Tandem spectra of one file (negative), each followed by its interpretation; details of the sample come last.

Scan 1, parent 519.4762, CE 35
strong (>30%): 253.2160 [C16H29O2-] 519.4764 [C34H63O3- precursor]
medium (5-30%): 100.0667 112.9850 122.0530 122.0579 123.0714 146.9353 156.8954 158.9757 172.8957 195.9907 255.2316 [C16H31O2-] 341.0716 473.1765
Result: C34H63O3-; most likely C34H64O3 as [M-H]-. No structure assigned. This scan alone may not settle the call. (p = 0.91). Retention time: 6.7 min.
Candidates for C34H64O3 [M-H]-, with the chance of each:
- [(Z,12R)-12-hydroxyoctadec-9-enyl] (Z)-hexadec-9-enoate, CCCCCCC=CCCCCCCCC(=O)OCCCCCCCCC=CCC(O)CCCCCC 18%
- [(Z)-hexadec-9-enoyl] octadecanoate, CCCCCCC=CCCCCCCCC(=O)OC(=O)CCCCCCCCCCCCCCCCC 10%
- 16-hydroxyhexadecyl (9Z,12Z)-octadeca-9,12-dienoate, CCCCCC=CCC=CCCCCCCCC(=O)OCCCCCCCCCCCCCCCCO 5%
- not listed 67%

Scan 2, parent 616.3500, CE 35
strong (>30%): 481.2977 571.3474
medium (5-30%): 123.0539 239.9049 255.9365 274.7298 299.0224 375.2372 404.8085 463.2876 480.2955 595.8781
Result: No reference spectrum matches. Tentative formulas, best first: C34H50NO9- 0.27; C31H54NO9S- 0.15. Retention time: 6.7 min.

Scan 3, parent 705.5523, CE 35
strong (>30%): 140.0120 [C2H7NO4P-] 705.5578 [C38H78N2O7P- precursor]
weak (<5%): 83.9301 109.9965 159.1269 209.8371 222.8842 255.9455 401.2151 470.2647 557.5834 585.3132
Result: Tentatively the lipid PE-Cer 36:0;O3 (C38H79N2O7P, [M-H]-). This scan alone may not settle the call. (p = 0.69). Retention time: 6.7 min.

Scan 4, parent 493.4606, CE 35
strong (>30%): 227.2004 [C14H27O2-] 493.4611 [C32H61O3- precursor]
medium (5-30%): 89.0238 [C3H5O3-] 98.1376 120.0907 122.0131 174.9549 197.9198 307.3577 398.3947 443.2570 447.3132 447.3516 471.8244
Result: Ion formula probably C32H61O3-. This scan alone may not settle the call. (p = 0.83) The spectrum may be mixed. Retention time: 6.7 min.

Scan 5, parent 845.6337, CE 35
strong (>30%): 542.4666 [C34H60N3O2-] 799.6281 [C47H83N4O6- (CH2O2 lost)]
medium (5-30%): 93.0135 98.0111 100.9328 124.8318 126.8400 137.8524 206.1563 315.8368 482.2734 [C25H40NO8-] 560.4778 590.4882 801.6014
weak (<5%): 93.8803 96.9592
Result: Ion formula probably C48H85N4O8-. (p = 0.54). Retention time: 6.7 min.

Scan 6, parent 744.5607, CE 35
strong (>30%): 698.5549 [C40H76NO8- (CH2O2 lost)]
medium (5-30%): 95.0929 98.8531 102.9658 104.0622 122.0451 [C3H8NO4-] 134.1651 223.2189 232.7786 237.7711 302.2663 [C17H36NO3-] 479.3094 585.5544 [C40H73O2-] 676.4850 681.5374 698.4540 739.7770
Result: Ion formula C41H78NO10-; adduct and structure open. Class: Sphingolipids. This scan alone may not settle the call. (p = 0.97). Retention time: 6.7 min.

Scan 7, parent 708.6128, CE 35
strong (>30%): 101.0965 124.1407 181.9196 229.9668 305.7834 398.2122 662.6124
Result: Ion formula probably C43H82NO6-. Retention time: 6.8 min.

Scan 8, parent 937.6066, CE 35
strong (>30%): 241.2159 [C15H29O2-] 269.2472 [C17H33O2-] 621.3482 [C30H53O13-] 891.6021 [C47H87O15- (CH2O2 lost)]
medium (5-30%): 173.2009 218.9879 243.8836 249.9808 346.0403 397.1343 [C15H25O12-] 439.3553 [C30H47O2-] 556.5515 639.3574 [C30H55O14-] 923.9251
Result: Ion formula probably C48H89O17-. (p = 0.74). Retention time: 6.8 min.

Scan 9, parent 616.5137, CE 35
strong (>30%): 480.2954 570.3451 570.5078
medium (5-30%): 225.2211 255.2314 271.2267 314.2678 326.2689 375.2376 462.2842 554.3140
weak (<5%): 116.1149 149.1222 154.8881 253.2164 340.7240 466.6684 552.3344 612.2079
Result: Ion formula C35H70NO7-; adduct and structure open. Some main peaks are unassigned, so the spectrum may be mixed. The spectrum may be mixed. Retention time: 6.8 min.

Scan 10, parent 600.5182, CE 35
strong (>30%): 328.2839 [C19H38NO3-] 329.2873 342.3001 [C20H40NO3-] 343.3031 555.5167
medium (5-30%): 84.0449 [C4H6NO-] 94.0659 [C6H8N-] 114.8781 122.1022 281.2662 311.2780 351.2232
Result: Ion formula probably C35H70NO6-. Class: Sphingolipids. (p = 0.89). Retention time: 6.8 min.

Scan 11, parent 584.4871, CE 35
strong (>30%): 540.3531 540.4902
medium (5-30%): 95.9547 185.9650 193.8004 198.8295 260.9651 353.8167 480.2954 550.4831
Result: Ion formula C34H66NO6-; adduct and structure open. This scan alone may not settle the call. Some main peaks are unassigned, so the spectrum may be mixed. Retention time: 6.8 min.

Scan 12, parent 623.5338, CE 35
strong (>30%): 323.3050 [C20H39N2O-] 367.2948 [C21H39N2O3-] 623.5344 [C37H71N2O5- precursor]
medium (5-30%): 112.9849 131.0818 [C5H11N2O2-] 175.0236 255.2316 [C16H31O2-]
weak (<5%): 300.0744 315.6626 465.6956
Result: C37H71N2O5-; most likely C37H72N2O5 as [M-H]-. No structure assigned. Class: Carboxylic acids and derivatives. (p = 0.98). Retention time: 6.8 min.
Candidates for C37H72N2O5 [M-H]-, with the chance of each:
- CCCCCCCCCCCCCCCC(=O)OC(CCCCCCCC)CCCCCCC(=O)NC(CCCN)C(=O)O 29%
- CCCCCCCCCCCCCCCC(=O)OC(CCCCCCCCCCCCC)CC(=O)NC(CCCN)C(=O)O 22%
- not listed 49%

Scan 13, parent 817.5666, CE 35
strong (>30%): 112.9850 [C2H2NaO4-] 124.0736 [C5H11NNaO-] 166.1208 [C8H17NNaO-] 167.7922 391.7248 433.2148 512.3081 [C25H48NNaO6P-] 530.6481 689.5579 755.6738
medium (5-30%): 91.8798
Result: Ion formula probably C41H83N2NaO10P-. Another ion of the same compound would help confirm this. (p = 0.66). Retention time: 6.9 min.

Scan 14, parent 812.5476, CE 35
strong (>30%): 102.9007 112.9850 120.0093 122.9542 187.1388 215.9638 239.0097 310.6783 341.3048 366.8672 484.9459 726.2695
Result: Ion formula probably C42H79NNaO12-. Another ion of the same compound would help confirm this. Retention time: 6.9 min.

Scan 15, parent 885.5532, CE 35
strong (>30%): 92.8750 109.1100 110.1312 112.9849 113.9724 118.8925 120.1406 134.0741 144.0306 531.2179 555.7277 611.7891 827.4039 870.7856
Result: Ion formula probably C47H82O13P-. This scan alone may not settle the call. Some main peaks are unassigned, so the spectrum may be mixed. Retention time: 6.9 min.

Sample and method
Organism: Homo sapiens
Mass spectrometer: Obitrap ID-X Tribrid
Sample metadata: decomposition stage: Skeletonised; clinical group: deceased body donor; material: tibial bone; time: 219 days post-mortem; method: HILIC, negative ESI, metabolomics
Study: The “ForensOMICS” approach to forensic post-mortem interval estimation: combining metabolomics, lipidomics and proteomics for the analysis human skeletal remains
